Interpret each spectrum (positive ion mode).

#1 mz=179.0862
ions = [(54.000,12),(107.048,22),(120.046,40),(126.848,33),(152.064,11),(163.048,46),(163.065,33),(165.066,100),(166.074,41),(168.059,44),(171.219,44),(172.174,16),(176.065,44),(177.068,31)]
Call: Tentative composition C14H11+. Possibly formed in the source. Some main peaks are unassigned, so the spectrum may be mixed. RT = 4.6 min

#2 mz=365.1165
ions = [(71.884,7),(133.885,6),(150.033,7),(162.039,8,"C6H12NS2+"),(173.029,100),(174.032,31),(175.043,16),(186.037,36,"C11H8NS+"),(187.048,11),(187.104,6),(188.051,73),(189.032,6),(201.058,7),(204.971,6),(223.135,6),(261.104,10),(306.035,7),(307.031,29),(318.152,7),(336.075,66),(337.079,23),(365.113,45,"C21H21N2S2+ precursor")]
Call: Ion C21H21N2S2+, likely [M]+ of C21H21N2S2; structure open. Confidence 0.81. RT = 4.9 min.
Possible structures for C21H21N2S2 [M]+ (probability): alazanine, CCN1C(=CC=Cc2sc3ccccc3[n+]2CC)Sc2ccccc21: 0.23; other: 0.77

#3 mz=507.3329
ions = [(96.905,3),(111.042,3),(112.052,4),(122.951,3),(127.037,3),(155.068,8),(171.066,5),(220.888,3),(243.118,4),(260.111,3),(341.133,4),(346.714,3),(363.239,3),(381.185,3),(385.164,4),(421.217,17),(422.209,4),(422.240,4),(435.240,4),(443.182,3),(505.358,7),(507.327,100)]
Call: Likely CCCCCCCC(=O)OC1CCC2(C)OC2C(O)C2=C(C)C(=O)OC2(OC)CC(C)=CCCC1C or a close isomer (C29H46O7, [M+H]+). RT = 6.2 min

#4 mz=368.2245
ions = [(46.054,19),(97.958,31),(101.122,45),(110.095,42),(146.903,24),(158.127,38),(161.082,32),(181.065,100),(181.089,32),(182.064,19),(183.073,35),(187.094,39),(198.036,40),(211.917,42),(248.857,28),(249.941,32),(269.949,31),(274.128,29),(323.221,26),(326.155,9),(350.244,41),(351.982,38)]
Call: Tentative composition C23H30NO3+. This scan alone may not settle the call. Some main peaks are unassigned, so the spectrum may be mixed. RT = 4.0 min

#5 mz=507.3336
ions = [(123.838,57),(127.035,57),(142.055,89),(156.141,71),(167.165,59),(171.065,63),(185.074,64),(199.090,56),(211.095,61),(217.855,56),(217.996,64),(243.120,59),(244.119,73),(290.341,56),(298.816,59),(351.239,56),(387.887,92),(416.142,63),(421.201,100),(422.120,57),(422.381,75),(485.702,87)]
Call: Tentative composition C29H47O7+. This scan alone may not settle the call. RT = 6.2 min

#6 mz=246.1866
ions = [(120.077,4),(173.131,4),(174.088,6),(174.124,5),(177.811,4),(190.124,4),(200.107,4),(201.119,6),(203.130,9),(205.106,4),(213.255,4),(214.122,9),(215.125,9),(216.136,25,"C14H18NO+"),(217.135,7),(219.760,4),(221.104,5),(230.152,100,"C15H20NO+"),(231.088,4),(231.159,24),(232.163,5),(246.184,70,"C16H24NO+ precursor")]
Call: Tentative composition C16H24NO+. This scan alone may not settle the call. Confidence 0.59. RT = 6.5 min

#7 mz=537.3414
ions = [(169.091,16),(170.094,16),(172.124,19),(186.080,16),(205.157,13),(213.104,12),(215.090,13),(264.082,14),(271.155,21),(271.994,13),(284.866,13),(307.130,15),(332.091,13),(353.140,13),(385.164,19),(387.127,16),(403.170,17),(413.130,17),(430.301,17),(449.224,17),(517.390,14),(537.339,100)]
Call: Tentative composition C28H50NaO8+. This scan alone may not settle the call. RT = 5.9 min

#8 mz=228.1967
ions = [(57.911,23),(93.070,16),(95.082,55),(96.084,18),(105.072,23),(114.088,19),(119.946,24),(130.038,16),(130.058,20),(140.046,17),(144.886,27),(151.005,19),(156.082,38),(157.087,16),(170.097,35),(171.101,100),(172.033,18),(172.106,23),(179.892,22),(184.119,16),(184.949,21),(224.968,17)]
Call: Tentative composition C13H26NO2+. This scan alone may not settle the call. Some main peaks are unassigned, so the spectrum may be mixed. RT = 4.6 min

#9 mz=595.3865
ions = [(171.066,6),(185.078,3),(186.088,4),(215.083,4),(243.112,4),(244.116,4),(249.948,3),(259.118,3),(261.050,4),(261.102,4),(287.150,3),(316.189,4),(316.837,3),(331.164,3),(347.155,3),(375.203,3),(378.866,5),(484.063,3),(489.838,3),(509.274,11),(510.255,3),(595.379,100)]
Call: Tentative composition C33H55O9+. This scan alone may not settle the call. RT = 6.2 min

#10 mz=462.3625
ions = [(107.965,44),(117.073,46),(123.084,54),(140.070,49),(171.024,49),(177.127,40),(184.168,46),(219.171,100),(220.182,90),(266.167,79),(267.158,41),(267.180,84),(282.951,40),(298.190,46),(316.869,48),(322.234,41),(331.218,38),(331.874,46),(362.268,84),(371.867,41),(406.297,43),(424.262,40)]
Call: Tentative composition C28H48NO4+. This scan alone may not settle the call. Some main peaks are unassigned, so the spectrum may be mixed. RT = 4.7 min

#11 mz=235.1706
ions = [(65.919,8),(82.001,9),(107.050,18,"C7H7O+"),(107.090,9),(110.974,9),(115.053,15,"C9H7+"),(121.072,9),(121.102,14,"C9H13+"),(123.045,13,"C7H7O2+"),(135.079,9,"C9H11O+"),(142.077,9),(143.090,10),(145.094,9),(160.088,8),(163.075,13,"C10H11O2+"),(177.094,17),(179.105,100,"C11H15O2+"),(179.162,9),(180.106,30),(203.112,11),(219.139,19,"C14H19O2+"),(235.169,31,"C15H23O2+ precursor")]
Call: Tentative composition C15H23O2+. Confidence 0.84. RT = 5.8 min

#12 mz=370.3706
ions = [(62.967,6),(74.108,6),(92.052,7),(100.112,68,"C6H14N+"),(101.114,25),(109.064,7,"C7H9O+"),(119.085,6,"C9H11+"),(123.082,8,"C8H11O+"),(125.066,6),(133.980,7),(142.158,100,"C9H20N+"),(143.164,16),(145.044,7),(145.997,8),(170.855,7),(202.180,20,"C11H24NO2+"),(204.013,6),(220.256,7),(255.030,6),(260.119,6),(295.170,6),(370.366,22,"C23H48NO2+ precursor")]
Call: Tentative composition C23H48NO2+. This scan alone may not settle the call. Confidence 0.78. RT = 6.0 min

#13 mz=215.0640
ions = [(89.061,3),(101.040,9,"C8H5+"),(102.045,25),(103.051,26),(104.056,4),(115.055,4,"C9H7+"),(129.044,3),(137.014,29,"C8H6Cl+"),(138.018,7),(139.012,10),(141.033,3),(144.094,3),(152.060,7),(153.067,3),(165.069,100,"C13H9+"),(166.073,11),(176.061,5),(177.067,6),(178.075,65),(179.084,78,"C14H11+"),(180.091,44),(181.093,5)]
Call: Ion C14H12Cl+, likely [M+H]+ of C14H11Cl; structure open. Confidence 0.75. RT = 4.6 min

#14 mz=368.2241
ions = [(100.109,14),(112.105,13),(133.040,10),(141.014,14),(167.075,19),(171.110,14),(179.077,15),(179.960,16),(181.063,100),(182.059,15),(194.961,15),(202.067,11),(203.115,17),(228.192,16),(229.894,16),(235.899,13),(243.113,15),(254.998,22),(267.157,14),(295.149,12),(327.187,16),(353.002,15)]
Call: [M]+ of C23H30NO3; best candidate, uncertain: Propantheline, CC(C)[N+](C)(CCOC(=O)C1c2ccccc2Oc2ccccc21)C(C)C. Some main peaks are unassigned, so the spectrum may be mixed. RT = 3.9 min

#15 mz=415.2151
ions = [(58.999,4),(83.910,6),(92.061,5),(93.927,6),(94.046,5),(95.060,5),(96.055,5),(105.070,12,"C8H9+"),(106.074,5),(113.058,5,"C6H9O2+"),(119.086,8,"C9H11+"),(133.064,100,"C9H9O+"),(134.068,11),(135.079,4,"C9H11O+"),(141.016,4,"C6H5O4+"),(147.117,5,"C11H15+"),(151.076,8,"C9H11O2+"),(176.912,6),(200.069,5),(219.134,5),(265.075,5),(313.205,5)]
Call: Tentative composition C24H31O6+. This scan alone may not settle the call. Confidence 0.84. RT = 5.5 min

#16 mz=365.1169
ions = [(149.028,11),(160.026,15,"C6H10NS2+"),(162.022,9),(162.044,8),(167.881,10),(173.028,100),(174.031,25),(175.040,18),(186.036,71,"C11H8NS+"),(188.052,86,"C11H10NS+"),(190.050,12),(261.096,13),(276.069,10),(294.947,8),(307.034,52,"C17H11N2S2+"),(308.035,9),(309.027,10),(309.033,10),(335.072,14),(336.070,34),(337.074,23),(338.069,12)]
Call: Ion C21H21N2S2+, likely [M]+ of C21H21N2S2; structure open. Confidence 0.80. RT = 4.9 min.
Possible structures for C21H21N2S2 [M]+ (probability): alazanine, CCN1C(=CC=Cc2sc3ccccc3[n+]2CC)Sc2ccccc21: 0.23; other: 0.77

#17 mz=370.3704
ions = [(47.068,4),(70.942,5),(99.861,4),(99.930,4),(100.111,72,"C6H14N+"),(101.114,9),(105.072,5),(128.073,4),(133.925,5),(142.158,100,"C9H20N+"),(143.014,4),(143.161,17),(146.120,4),(163.167,4),(202.179,24,"C11H24NO2+"),(203.182,6),(236.989,4),(238.001,3),(253.085,3),(324.332,4),(325.867,4),(328.207,4)]
Call: Tentative composition C23H48NO2+. This scan alone may not settle the call. Confidence 0.71. RT = 6.0 min

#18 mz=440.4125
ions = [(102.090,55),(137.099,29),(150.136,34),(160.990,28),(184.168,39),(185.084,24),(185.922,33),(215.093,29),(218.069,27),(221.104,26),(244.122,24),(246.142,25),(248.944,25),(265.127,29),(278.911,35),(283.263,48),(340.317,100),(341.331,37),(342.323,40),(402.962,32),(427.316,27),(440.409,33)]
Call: The ion is C27H54NO3+. This scan alone may not settle the call. Some main peaks are unassigned, so the spectrum may be mixed. RT = 6.0 min

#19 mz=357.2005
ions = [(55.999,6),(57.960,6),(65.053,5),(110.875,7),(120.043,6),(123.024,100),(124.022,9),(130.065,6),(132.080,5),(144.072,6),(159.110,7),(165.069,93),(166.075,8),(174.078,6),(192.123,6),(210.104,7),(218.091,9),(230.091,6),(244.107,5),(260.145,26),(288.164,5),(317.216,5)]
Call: [M+H]+ of C21H25FN2O2; best candidate, uncertain: Fluanisone, COc1ccccc1N1CCN(CCCC(=O)c2ccc(F)cc2)CC1. Likely class: Organooxygen compounds. Confidence 0.61. RT = 3.9 min.
Possible structures for C21H25FN2O2 [M+H]+ (probability): Fluanisone, COc1ccccc1N1CCN(CCCC(=O)c2ccc(F)cc2)CC1: 0.61; COc1ccccc1N1CCN(CCCC(=O)c2cccc(F)c2)CC1: 0.14; other: 0.25

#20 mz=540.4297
ions = [(73.101,8,"C5H13+"),(102.091,19,"C5H12NO+"),(110.087,9),(123.115,32,"C9H15+"),(181.010,8),(219.025,10),(247.036,10),(283.261,65,"C18H35O2+"),(283.299,9,"C19H39O+"),(283.305,7),(284.256,9,"C17H34NO2+"),(305.177,8),(340.318,100,"C21H42NO2+"),(341.321,27),(366.338,11,"C23H44NO2+"),(367.341,8),(372.162,9),(394.873,8),(429.183,9),(488.029,10),(537.397,8),(540.426,9,"C31H58NO6+ precursor")]
Call: Tentative composition C31H58NO6+. This scan alone may not settle the call. Confidence 0.79. RT = 6.1 min

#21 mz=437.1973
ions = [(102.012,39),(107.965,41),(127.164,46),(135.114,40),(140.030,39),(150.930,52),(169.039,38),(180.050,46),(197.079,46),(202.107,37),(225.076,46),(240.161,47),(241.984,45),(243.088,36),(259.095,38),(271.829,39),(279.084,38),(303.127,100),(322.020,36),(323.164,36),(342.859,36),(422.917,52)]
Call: Tentative composition C24H30NaO6+. This ion alone may not settle the call. RT = 5.2 min

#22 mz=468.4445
ions = [(63.937,3),(95.088,3),(102.090,14,"C5H12NO+"),(103.095,5),(109.105,3),(123.112,8),(184.171,6,"C11H22NO+"),(202.073,3),(230.108,3),(279.882,3),(282.321,3),(286.066,3),(311.293,100,"C20H39O2+"),(312.295,25),(328.317,8,"C20H42NO2+"),(328.755,3),(368.349,58,"C23H46NO2+"),(369.352,12),(370.356,5),(385.226,3),(394.363,6,"C25H48NO2+"),(468.439,21,"C29H58NO3+ precursor")]
Call: [M+H]+ of C29H57NO3; a weak lead is CCCCCCCCCCCCCCCCCC(=O)OCCN1C(C)(C)CC(O)CC1(C)C or something close to it. Confidence 0.63. RT = 6.4 min.
Possible structures for C29H57NO3 [M+H]+ (probability): CCCCCCCCCCCCCCCCCC(=O)OCCN1C(C)(C)CC(O)CC1(C)C: 0.63; other: 0.37

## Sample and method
Instrument: maXis
Dose: 10 µM
Run type: standard
Extract: methanol
Title: NIH Pharmacologically Active Library
